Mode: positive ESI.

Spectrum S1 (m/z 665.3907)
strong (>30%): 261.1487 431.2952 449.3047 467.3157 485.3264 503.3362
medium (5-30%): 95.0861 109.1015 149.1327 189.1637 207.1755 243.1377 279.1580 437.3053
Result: Likely formula C36H56O11 ([M+H]+, ion C36H57O11+). (p = 0.82). RT = 5.4 min.
Peaks: m/z 503.3362 C30H47O6+; m/z 485.3264 C30H45O5+; m/z 467.3157 C30H43O4+; m/z 437.3053 C29H41O3+; m/z 279.1580 C16H23O4+; m/z 261.1487 C16H21O3+; m/z 243.1377 C16H19O2+; m/z 207.1755 C14H23O+; m/z 109.1015 C8H13+; m/z 95.0861 C7H11+

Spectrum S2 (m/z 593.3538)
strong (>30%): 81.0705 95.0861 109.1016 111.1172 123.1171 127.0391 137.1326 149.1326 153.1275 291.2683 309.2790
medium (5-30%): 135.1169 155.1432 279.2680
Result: Tentative composition C29H53O12+. (p = 0.59). RT = 5.3 min.
Peaks: m/z 309.2790 C20H37O2+; m/z 291.2683 C20H35O+; m/z 279.2680 C19H35O+; m/z 155.1432 C10H19O+; m/z 153.1275 C10H17O+; m/z 137.1326 C10H17+; m/z 135.1169 C10H15+; m/z 127.0391 C6H7O3+; m/z 123.1171 C9H15+; m/z 111.1172 C8H15+; m/z 109.1016 C8H13+; m/z 95.0861 C7H11+; m/z 81.0705 C6H9+

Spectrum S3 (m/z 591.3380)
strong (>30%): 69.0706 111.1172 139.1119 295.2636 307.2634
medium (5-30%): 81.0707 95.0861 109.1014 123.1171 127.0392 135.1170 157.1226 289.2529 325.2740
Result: Tentative composition C29H51O12+. Another ion of the same compound would help confirm this. (p = 0.89). RT = 5.4 min.
Peaks: m/z 325.2740 C20H37O3+; m/z 307.2634 C20H35O2+; m/z 295.2636 C19H35O2+; m/z 289.2529 C20H33O+; m/z 157.1226 C9H17O2+; m/z 139.1119 C9H15O+; m/z 135.1170 C10H15+; m/z 127.0392 C6H7O3+; m/z 123.1171 C9H15+; m/z 111.1172 C8H15+; m/z 109.1014 C8H13+; m/z 95.0861 C7H11+; m/z 81.0707 C6H9+; m/z 69.0706 C5H9+

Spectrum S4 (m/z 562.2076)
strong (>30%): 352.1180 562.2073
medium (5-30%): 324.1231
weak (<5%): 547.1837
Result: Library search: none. Ranked ion formulas (unconfirmed): C31H32NO9+ 0.59. If right, neutral C31H31NO9, [M+H]+. Assuming C31H32NO9+: assigned ions: 352.1180 C20H18NO5+, 324.1231 C19H18NO4+. RT = 5.3 min

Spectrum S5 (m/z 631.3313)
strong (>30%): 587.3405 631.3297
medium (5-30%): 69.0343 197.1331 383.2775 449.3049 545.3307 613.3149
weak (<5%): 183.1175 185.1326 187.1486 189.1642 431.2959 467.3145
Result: Likely formula C29H52O13 ([M+Na]+, ion C29H52NaO13+). A better scan would help confirm this. (p = 0.77). RT = 5.4 min.
Peaks: m/z 631.3297 C29H52NaO13+ precursor; m/z 587.3405 C28H52NaO11+; m/z 545.3307 C26H50NaO10+; m/z 383.2775 C20H40NaO5+; m/z 197.1331 C15H17+; m/z 185.1326 C14H17+; m/z 183.1175 C14H15+; m/z 69.0343 C4H5O+

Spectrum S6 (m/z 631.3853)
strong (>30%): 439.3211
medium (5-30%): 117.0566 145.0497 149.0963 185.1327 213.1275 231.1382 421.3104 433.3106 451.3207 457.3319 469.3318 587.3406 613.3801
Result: Likely formula C36H54O9 ([M+H]+, ion C36H55O9+). (p = 0.87). RT = 5.4 min.
Peaks: m/z 469.3318 C30H45O4+; m/z 457.3319 C29H45O4+; m/z 451.3207 C30H43O3+; m/z 439.3211 C29H43O3+; m/z 433.3106 C30H41O2+; m/z 421.3104 C29H41O2+; m/z 231.1382 C15H19O2+; m/z 213.1275 C15H17O+; m/z 185.1327 C14H17+; m/z 149.0963 C10H13O+; m/z 145.0497 C6H9O4+

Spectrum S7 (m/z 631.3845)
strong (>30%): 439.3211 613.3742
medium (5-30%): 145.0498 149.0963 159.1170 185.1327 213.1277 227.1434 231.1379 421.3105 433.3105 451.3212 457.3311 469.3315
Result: Likely formula C36H54O9 ([M+H]+, ion C36H55O9+). (p = 0.87). RT = 5.3 min.
Peaks: m/z 613.3742 C36H53O8+; m/z 469.3315 C30H45O4+; m/z 457.3311 C29H45O4+; m/z 451.3212 C30H43O3+; m/z 439.3211 C29H43O3+; m/z 433.3105 C30H41O2+; m/z 421.3105 C29H41O2+; m/z 231.1379 C15H19O2+; m/z 227.1434 C16H19O+; m/z 213.1277 C15H17O+; m/z 185.1327 C14H17+; m/z 149.0963 C10H13O+; m/z 145.0498 C6H9O4+

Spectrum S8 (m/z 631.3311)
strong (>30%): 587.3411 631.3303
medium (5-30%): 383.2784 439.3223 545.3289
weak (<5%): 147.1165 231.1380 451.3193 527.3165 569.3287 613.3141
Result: Likely formula C29H52O13 ([M+Na]+, ion C29H52NaO13+). (p = 0.78). RT = 5.4 min.
Peaks: m/z 631.3303 C29H52NaO13+ precursor; m/z 587.3411 C28H52NaO11+; m/z 569.3287 C28H50NaO10+; m/z 545.3289 C26H50NaO10+; m/z 231.1380 C15H19O2+

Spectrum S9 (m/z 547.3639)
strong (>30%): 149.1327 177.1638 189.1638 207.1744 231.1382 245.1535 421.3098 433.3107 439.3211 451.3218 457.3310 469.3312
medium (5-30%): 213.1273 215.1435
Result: Likely formula C32H50O7 ([M+H]+, ion C32H51O7+). (p = 0.85). RT = 5.2 min.
Peaks: m/z 469.3312 C30H45O4+; m/z 457.3310 C29H45O4+; m/z 451.3218 C30H43O3+; m/z 439.3211 C29H43O3+; m/z 433.3107 C30H41O2+; m/z 421.3098 C29H41O2+; m/z 245.1535 C16H21O2+; m/z 231.1382 C15H19O2+; m/z 215.1435 C15H19O+; m/z 213.1273 C15H17O+; m/z 207.1744 C14H23O+; m/z 177.1638 C13H21+

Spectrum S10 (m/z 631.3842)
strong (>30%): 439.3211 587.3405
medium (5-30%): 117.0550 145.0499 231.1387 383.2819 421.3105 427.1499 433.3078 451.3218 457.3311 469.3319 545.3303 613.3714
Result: Likely formula C36H54O9 ([M+H]+, ion C36H55O9+). (p = 0.84). RT = 5.4 min.
Peaks: m/z 613.3714 C36H53O8+; m/z 469.3319 C30H45O4+; m/z 457.3311 C29H45O4+; m/z 451.3218 C30H43O3+; m/z 439.3211 C29H43O3+; m/z 421.3105 C29H41O2+; m/z 231.1387 C15H19O2+; m/z 145.0499 C6H9O4+; m/z 117.0550 C5H9O3+

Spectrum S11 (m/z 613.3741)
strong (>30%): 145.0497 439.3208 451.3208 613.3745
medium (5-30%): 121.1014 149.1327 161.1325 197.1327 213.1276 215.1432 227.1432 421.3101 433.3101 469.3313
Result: Tentative composition C36H53O8+. (p = 0.84). RT = 5.3 min.
Peaks: m/z 613.3745 C36H53O8+ precursor; m/z 469.3313 C30H45O4+; m/z 451.3208 C30H43O3+; m/z 439.3208 C29H43O3+; m/z 433.3101 C30H41O2+; m/z 421.3101 C29H41O2+; m/z 227.1432 C16H19O+; m/z 215.1432 C15H19O+; m/z 213.1276 C15H17O+; m/z 197.1327 C15H17+; m/z 145.0497 C6H9O4+

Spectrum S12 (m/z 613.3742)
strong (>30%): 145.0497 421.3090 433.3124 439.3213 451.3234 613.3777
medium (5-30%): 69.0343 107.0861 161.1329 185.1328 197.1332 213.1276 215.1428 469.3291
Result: Tentative composition C36H53O8+. (p = 0.84). RT = 5.4 min.
Peaks: m/z 613.3777 C36H53O8+ precursor; m/z 451.3234 C30H43O3+; m/z 439.3213 C29H43O3+; m/z 433.3124 C30H41O2+; m/z 421.3090 C29H41O2+; m/z 215.1428 C15H19O+; m/z 213.1276 C15H17O+; m/z 197.1332 C15H17+; m/z 185.1328 C14H17+; m/z 145.0497 C6H9O4+; m/z 107.0861 C8H11+; m/z 69.0343 C4H5O+

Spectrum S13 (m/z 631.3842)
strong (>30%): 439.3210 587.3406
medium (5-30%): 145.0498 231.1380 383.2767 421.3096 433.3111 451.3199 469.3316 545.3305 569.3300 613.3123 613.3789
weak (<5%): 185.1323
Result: Likely formula C36H54O9 ([M+H]+, ion C36H55O9+). RT = 5.3 min

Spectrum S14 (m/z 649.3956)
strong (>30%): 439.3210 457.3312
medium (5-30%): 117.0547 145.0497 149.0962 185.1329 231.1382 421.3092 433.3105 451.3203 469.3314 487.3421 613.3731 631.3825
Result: Likely formula C36H56O10 ([M+H]+, ion C36H57O10+). (p = 0.85). RT = 5.4 min.
Peaks: m/z 631.3825 C36H55O9+; m/z 613.3731 C36H53O8+; m/z 487.3421 C30H47O5+; m/z 469.3314 C30H45O4+; m/z 457.3312 C29H45O4+; m/z 451.3203 C30H43O3+; m/z 439.3210 C29H43O3+; m/z 421.3092 C29H41O2+; m/z 231.1382 C15H19O2+; m/z 185.1329 C14H17+; m/z 149.0962 C10H13O+; m/z 145.0497 C6H9O4+; m/z 117.0547 C5H9O3+

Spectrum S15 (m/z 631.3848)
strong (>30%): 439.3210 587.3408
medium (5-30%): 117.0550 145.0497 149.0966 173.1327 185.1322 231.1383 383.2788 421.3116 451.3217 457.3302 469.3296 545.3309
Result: Likely formula C36H54O9 ([M+H]+, ion C36H55O9+). (p = 0.84). RT = 5.4 min.
Peaks: m/z 469.3296 C30H45O4+; m/z 457.3302 C29H45O4+; m/z 451.3217 C30H43O3+; m/z 439.3210 C29H43O3+; m/z 421.3116 C29H41O2+; m/z 383.2788 C22H39O5+; m/z 231.1383 C15H19O2+; m/z 185.1322 C14H17+; m/z 149.0966 C10H13O+; m/z 145.0497 C6H9O4+; m/z 117.0550 C5H9O3+

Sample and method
Organism: Jeffersonia diphylla
MS platform: Orbitrap Fusion
Setting: botanical garden, adult live plants
Material: leaf
Data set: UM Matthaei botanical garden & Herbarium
Tags: Plant peptides
